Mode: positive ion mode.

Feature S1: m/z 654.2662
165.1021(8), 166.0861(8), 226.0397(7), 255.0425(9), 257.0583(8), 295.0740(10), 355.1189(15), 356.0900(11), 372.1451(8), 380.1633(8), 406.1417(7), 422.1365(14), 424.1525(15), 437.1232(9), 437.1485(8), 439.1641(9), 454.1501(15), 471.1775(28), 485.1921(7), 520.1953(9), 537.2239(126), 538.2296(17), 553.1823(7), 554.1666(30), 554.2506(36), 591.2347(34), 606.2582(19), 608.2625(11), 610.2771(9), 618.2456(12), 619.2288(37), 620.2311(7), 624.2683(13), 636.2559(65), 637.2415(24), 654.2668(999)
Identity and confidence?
Formula candidates: C31H37FN7O8+ (100% of fragment height); C34H36N7O7+ (100% of fragment height). Under C31H37FN7O8+: peaks explained: 637.2415 C31H34FN6O8+, 636.2559 C31H35FN7O7+, 619.2288 C31H32FN6O7+, 591.2347 C30H32FN6O6+, 554.1666 C26H25FN5O8+, 424.1525 C20H19FN7O3+. Precursor loses H2O to 636.2559, H2O + NH3 to 619.2288. Eluted at 2.2 min.

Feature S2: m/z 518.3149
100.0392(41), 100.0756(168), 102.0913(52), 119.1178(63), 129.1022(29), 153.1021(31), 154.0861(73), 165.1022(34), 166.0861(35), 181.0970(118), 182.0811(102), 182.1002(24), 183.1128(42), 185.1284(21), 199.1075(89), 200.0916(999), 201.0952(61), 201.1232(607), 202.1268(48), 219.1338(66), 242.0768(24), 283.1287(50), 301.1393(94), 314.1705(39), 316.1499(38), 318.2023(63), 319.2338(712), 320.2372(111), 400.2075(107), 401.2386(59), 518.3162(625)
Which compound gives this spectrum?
Low-mass fragments fit 154.0861 C8H12NO2+, 119.1178 C5H15N2O+, 100.0756 C5H10NO+. Eluted at 2.2 min.

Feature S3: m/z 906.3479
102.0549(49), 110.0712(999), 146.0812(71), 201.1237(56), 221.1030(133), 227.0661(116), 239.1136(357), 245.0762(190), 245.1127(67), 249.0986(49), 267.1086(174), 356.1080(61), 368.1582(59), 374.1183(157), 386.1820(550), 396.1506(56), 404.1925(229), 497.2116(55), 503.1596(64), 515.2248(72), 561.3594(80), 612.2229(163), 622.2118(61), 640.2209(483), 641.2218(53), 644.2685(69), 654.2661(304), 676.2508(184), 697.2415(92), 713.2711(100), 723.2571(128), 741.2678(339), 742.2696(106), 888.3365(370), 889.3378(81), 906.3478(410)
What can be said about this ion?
Likely formula C38H51N9O17 ([M+H]+, ion C38H52N9O17+). Estimated probability 0.81. Eluted at 2.2 min.

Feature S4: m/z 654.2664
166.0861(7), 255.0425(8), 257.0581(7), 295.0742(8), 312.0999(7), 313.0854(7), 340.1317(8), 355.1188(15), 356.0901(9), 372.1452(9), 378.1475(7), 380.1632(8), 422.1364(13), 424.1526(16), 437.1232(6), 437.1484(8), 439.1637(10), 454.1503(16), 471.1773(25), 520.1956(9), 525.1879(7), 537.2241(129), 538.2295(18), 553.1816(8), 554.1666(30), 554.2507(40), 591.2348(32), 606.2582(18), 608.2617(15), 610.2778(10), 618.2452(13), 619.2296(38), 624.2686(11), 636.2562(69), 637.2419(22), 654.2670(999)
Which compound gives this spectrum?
Precursor loses H2O to 636.2562, H2O + NH3 to 619.2296, CH2O2 to 608.2617. Low-mass fragments fit 166.0861 C9H12NO2+. Eluted at 2.3 min.

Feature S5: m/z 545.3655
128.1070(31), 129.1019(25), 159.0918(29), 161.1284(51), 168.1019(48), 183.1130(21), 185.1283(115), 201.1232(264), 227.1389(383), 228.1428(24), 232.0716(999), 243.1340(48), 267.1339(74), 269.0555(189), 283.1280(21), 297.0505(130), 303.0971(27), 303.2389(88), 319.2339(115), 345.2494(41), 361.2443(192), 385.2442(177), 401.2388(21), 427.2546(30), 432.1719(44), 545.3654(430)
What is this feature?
Likely formula C25H48N6O7 ([M+H]+, ion C25H49N6O7+). Class: Fatty Acyls. Estimated probability 0.81. Eluted at 2.3 min.
Chance of each structure for C25H48N6O7 [M+H]+: CC(=O)N(O)CCCCCNC(=O)CCC(=O)N(O)CCCCCNC(=O)CCC(=O)NCCCCCN (0.30) | CC(=O)NCCCCCNC(=O)CCC(=O)N(O)CCCCCNC(=O)CCC(=O)N(O)CCCCCN (0.14) | CC(=O)N(O)CCCCCNC(=O)CCC(=O)NCCCCCNC(=O)CCC(=O)N(O)CCCCCN (0.08) | CC(=O)NCCCCCN(O)C(=O)CCC(=O)NCCCCCNC(=O)CCC(=O)N(O)CCCCCN (in silico) (0.03) | none of these (0.45)

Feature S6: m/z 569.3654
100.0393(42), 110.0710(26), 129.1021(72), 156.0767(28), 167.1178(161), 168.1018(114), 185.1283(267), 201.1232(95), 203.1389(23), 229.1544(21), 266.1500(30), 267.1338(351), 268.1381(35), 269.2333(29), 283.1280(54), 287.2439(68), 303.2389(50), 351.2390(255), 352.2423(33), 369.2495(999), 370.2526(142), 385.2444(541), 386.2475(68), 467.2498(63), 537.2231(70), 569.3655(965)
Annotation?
Likely formula C27H48N6O7 ([M+H]+, ion C27H49N6O7+). Estimated probability 0.89. Eluted at 2.3 min.

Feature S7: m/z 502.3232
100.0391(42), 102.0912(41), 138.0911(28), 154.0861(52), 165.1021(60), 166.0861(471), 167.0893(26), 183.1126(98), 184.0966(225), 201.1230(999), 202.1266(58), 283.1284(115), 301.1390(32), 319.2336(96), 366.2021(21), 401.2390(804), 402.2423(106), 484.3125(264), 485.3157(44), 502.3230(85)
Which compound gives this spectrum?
[M+H]+ of C23H43N5O7, probably NCCCCCN(O)C(=O)CCC(=O)NCCCCCN(O)C(=O)CCC(=O)NCCCCC=O. Class: Fatty Acyls. Estimated probability 0.71. Eluted at 2.3 min.
Chance of each structure for C23H43N5O7 [M+H]+: NCCCCCN(O)C(=O)CCC(=O)NCCCCCN(O)C(=O)CCC(=O)NCCCCC=O (0.71) | none of these (0.29)

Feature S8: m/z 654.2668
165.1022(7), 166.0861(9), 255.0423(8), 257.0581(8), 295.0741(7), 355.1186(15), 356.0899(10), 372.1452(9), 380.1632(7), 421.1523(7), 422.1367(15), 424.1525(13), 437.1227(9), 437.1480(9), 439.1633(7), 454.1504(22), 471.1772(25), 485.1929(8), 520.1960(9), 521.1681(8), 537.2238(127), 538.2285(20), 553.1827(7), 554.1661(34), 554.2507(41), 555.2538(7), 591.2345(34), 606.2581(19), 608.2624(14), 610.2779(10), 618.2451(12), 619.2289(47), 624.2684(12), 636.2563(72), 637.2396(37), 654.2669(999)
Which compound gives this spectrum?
Formula candidates: C31H37FN7O8+ (100% of fragment height); C34H36N7O7+ (100% of fragment height). Precursor loses NH3 to 637.2396, H2O to 636.2563, H2O + NH3 to 619.2289, CH2O2 to 608.2624. Low-mass fragments fit 166.0861 C9H12NO2+, 165.1022 C9H13N2O+. Eluted at 2.4 min.

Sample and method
Source: Streptomyces sp.
Acquired on: Q Exactive
Extract: methanol
Material: culture extract
Medium: ISP-2 agar
Method: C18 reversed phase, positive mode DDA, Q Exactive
Time: 14 days
Title: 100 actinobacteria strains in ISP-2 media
Tags: Streptomyces, Natural Products, Actinobacteria
